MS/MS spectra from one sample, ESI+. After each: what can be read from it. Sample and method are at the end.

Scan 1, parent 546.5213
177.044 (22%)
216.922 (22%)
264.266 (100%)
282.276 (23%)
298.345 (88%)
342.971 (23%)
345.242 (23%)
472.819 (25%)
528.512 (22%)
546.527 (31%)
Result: The ion is C36H68NO2+. A better scan would help confirm this. Some main peaks are unassigned, so the spectrum may be mixed. Elutes at 9.8 min.

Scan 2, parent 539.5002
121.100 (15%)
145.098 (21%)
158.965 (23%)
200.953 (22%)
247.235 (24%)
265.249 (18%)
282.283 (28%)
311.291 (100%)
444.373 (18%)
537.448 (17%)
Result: Tentative composition C34H67O4+. A better scan would help confirm this. Some main peaks are unassigned, so the spectrum may be mixed. Elutes at 9.2 min.

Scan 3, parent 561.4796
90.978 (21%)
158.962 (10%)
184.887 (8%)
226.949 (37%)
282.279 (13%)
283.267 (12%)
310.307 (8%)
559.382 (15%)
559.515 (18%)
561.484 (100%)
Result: Tentative composition C34H66NaO4+. Another ion of the same compound would help confirm this. Elutes at 9.2 min.

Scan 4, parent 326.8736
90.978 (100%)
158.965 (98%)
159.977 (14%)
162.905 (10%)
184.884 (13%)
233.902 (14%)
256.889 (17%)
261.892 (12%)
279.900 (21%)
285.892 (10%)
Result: Reads as salt cluster ion (C2H4O4Cl2F3Na3K+). A better scan would help confirm this. (p = 0.92). Elutes at 9.1 min.

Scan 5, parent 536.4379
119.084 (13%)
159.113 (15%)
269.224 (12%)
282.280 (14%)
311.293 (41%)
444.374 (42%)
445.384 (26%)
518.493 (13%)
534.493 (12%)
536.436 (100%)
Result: Not annotated. Elutes at 9.3 min.

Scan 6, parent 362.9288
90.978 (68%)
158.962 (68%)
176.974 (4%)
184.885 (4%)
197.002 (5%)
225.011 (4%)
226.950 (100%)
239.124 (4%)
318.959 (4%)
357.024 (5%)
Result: Likely inorganic or metal-containing ion. (p = 0.80). Elutes at 9.6 min.

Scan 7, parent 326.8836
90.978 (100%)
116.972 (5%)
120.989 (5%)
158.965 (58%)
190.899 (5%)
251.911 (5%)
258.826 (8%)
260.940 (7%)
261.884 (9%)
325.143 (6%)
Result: Likely inorganic or metal-containing ion. A better scan would help confirm this. (p = 0.71). Elutes at 9.4 min.

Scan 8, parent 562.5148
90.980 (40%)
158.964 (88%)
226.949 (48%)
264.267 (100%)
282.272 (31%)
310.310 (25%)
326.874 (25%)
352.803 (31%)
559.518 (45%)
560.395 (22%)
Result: The ion is C36H68NO3+. A better scan would help confirm this. Elutes at 9.3 min.

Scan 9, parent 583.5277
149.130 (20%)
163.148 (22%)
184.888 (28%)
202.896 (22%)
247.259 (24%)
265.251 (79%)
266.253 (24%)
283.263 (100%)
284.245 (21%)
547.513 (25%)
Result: Tentative composition C36H71O5+. Some main peaks are unassigned, so the spectrum may be mixed. Elutes at 9.4 min.

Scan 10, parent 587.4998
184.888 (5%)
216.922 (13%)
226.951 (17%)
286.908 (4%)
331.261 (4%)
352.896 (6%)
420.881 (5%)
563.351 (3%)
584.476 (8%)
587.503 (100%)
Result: Tentative composition C38H67O4+. A better scan would help confirm this. Elutes at 9.7 min.

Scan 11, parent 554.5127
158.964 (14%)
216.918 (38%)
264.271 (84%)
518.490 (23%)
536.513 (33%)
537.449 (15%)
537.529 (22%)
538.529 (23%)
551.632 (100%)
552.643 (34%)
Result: Tentative composition C34H68NO4+. Some main peaks are unassigned, so the spectrum may be mixed. Elutes at 9.4 min.

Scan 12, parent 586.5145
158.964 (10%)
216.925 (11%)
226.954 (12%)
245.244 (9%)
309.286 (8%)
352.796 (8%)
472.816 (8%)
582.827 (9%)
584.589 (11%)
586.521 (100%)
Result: The ion is C36H69NNaO3+. Another ion of the same compound would help confirm this. Elutes at 9.8 min.

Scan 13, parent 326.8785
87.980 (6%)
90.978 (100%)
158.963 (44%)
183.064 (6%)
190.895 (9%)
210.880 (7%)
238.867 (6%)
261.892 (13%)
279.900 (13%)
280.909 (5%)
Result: Likely inorganic or metal-containing ion. (p = 0.80). Elutes at 9.3 min.

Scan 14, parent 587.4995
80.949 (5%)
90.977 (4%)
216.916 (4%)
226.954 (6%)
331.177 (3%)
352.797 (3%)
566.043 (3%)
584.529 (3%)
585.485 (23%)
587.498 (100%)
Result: Tentative composition C36H68NaO4+. A better scan would help confirm this. Elutes at 9.3 min.

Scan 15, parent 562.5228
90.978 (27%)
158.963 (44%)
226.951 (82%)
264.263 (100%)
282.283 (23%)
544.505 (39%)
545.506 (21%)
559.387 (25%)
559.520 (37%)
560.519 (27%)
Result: The ion is C36H68NO3+. A better scan would help confirm this. Elutes at 9.3 min.

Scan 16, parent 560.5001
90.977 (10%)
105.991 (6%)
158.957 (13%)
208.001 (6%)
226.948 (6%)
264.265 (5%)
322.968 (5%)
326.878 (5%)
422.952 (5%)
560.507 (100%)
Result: Tentative composition C36H66NO3+. A better scan would help confirm this. Elutes at 9.7 min.

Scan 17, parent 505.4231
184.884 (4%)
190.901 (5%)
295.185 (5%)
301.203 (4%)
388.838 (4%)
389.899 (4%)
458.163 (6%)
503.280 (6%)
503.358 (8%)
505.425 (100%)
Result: The ion is C30H58NaO4+. Another ion of the same compound would help confirm this. Elutes at 9.5 min.

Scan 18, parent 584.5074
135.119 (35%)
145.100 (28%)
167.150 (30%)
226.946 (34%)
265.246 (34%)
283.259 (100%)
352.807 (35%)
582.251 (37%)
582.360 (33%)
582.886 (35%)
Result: Tentative composition C36H67NNaO3+. Another ion of the same compound would help confirm this. Some main peaks are unassigned, so the spectrum may be mixed. Elutes at 9.4 min.

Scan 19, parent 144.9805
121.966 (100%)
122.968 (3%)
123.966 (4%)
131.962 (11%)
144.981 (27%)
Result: Likely inorganic or metal-containing ion. A better scan would help confirm this. (p = 0.77). Elutes at 9.8 min.

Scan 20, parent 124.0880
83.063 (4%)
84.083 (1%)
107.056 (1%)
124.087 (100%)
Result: The ion is C6H10N3+. A better scan would help confirm this. Elutes at 9.8 min.

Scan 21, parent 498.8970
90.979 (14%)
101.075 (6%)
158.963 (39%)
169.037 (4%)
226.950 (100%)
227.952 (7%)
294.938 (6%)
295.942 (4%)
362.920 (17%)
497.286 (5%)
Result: Likely inorganic or metal-containing ion. (p = 0.80). Elutes at 9.8 min.

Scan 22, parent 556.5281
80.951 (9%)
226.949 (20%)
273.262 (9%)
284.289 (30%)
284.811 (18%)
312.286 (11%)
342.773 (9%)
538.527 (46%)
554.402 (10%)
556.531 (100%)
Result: Tentative composition C34H70NO4+. Some main peaks are unassigned, so the spectrum may be mixed. Elutes at 9.2 min.

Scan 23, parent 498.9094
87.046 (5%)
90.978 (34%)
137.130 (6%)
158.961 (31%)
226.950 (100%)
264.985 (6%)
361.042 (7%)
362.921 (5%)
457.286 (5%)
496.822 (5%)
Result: Likely inorganic or metal-containing ion. (p = 0.80). Elutes at 9.8 min.

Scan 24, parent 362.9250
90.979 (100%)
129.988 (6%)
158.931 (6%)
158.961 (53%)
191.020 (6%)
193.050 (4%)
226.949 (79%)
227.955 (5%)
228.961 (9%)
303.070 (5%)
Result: Likely inorganic or metal-containing ion. (p = 0.80). Elutes at 9.6 min.

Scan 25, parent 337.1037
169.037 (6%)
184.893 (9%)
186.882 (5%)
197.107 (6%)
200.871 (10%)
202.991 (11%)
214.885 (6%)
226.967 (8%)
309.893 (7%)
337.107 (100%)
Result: Tentative composition C20H17O5+. A better scan would help confirm this. Elutes at 9.1 min.

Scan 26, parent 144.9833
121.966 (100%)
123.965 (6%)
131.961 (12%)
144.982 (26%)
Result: Tentative composition C5H2N2NaS+. A better scan would help confirm this. Some main peaks are unassigned, so the spectrum may be mixed. Elutes at 9.8 min.

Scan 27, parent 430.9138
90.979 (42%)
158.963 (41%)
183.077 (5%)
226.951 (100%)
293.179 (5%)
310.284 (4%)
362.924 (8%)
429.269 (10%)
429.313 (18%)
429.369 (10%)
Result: Likely inorganic or metal-containing ion. (p = 0.80). Elutes at 9.6 min.

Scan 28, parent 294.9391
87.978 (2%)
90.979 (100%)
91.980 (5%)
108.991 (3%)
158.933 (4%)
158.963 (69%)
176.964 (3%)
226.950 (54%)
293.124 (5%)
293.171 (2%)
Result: Reads as salt cluster ion (C4O4F6Na3+). (p = 0.97). Elutes at 9.7 min.

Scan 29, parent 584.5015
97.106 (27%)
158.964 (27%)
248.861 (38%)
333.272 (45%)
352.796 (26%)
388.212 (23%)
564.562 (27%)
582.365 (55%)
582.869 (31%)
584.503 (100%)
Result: Tentative composition C36H67NNaO3+. Another ion of the same compound would help confirm this. Some main peaks are unassigned, so the spectrum may be mixed. Elutes at 9.3 min.

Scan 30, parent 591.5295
83.089 (8%)
90.978 (11%)
180.099 (11%)
265.253 (23%) <C18H33O+>
311.295 (100%) <C20H39O2+>
312.293 (22%)
343.165 (12%)
588.545 (20%)
589.474 (12%)
589.524 (11%)
Result: The ion is C38H71O4+. A better scan would help confirm this. (p = 0.93). Elutes at 9.5 min.

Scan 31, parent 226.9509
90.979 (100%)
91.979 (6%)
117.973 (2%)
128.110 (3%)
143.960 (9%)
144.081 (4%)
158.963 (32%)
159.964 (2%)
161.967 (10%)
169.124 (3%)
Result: Likely inorganic or metal-containing ion. (p = 0.80). Elutes at 9.4 min.

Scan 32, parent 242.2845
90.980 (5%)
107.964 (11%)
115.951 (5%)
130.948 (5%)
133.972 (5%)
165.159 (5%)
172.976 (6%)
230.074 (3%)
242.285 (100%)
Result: Tentative composition C16H36N+. Elutes at 9.6 min.

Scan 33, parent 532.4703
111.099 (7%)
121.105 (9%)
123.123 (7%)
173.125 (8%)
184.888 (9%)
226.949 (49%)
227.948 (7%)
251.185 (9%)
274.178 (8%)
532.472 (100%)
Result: The ion is C32H63NNaO3+. Another ion of the same compound would help confirm this. Elutes at 9.2 min.

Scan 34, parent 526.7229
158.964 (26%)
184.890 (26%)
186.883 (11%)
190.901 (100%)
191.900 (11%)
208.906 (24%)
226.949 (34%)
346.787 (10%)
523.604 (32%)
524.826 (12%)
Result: Likely inorganic or metal-containing ion. A better scan would help confirm this. (p = 0.76). Elutes at 9.1 min.

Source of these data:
Species: Homo sapiens
MS platform: impact
Study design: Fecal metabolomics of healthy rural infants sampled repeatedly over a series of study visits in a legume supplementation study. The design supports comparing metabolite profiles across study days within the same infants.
Run details: material: feces; clinical group: healthy; time: day 6; extract: ethanol-water (9:1); method: C18 reverse phase, ESI positive, Maxis Impact HD
Dataset: Malawi Legume Study
MassIVE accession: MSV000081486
